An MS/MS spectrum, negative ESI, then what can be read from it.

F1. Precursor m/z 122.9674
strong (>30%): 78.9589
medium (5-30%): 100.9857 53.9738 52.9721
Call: Likely inorganic or metal-containing ion. (p = 0.65) The spectrum may be mixed. RT 1514 s. Energy setting: 40.

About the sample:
MS platform: Thermo Q Exactive HF-X Orbitrap
Study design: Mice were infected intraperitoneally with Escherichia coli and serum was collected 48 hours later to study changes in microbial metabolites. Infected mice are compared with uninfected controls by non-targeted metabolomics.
Run details: run type: pooled QC; method: negative ion data-dependent MS/MS; chromatography: HILIC; SeQuant ZIC- pHILIC (150 x 2.1mm,5um); material: Blood (serum)
Project: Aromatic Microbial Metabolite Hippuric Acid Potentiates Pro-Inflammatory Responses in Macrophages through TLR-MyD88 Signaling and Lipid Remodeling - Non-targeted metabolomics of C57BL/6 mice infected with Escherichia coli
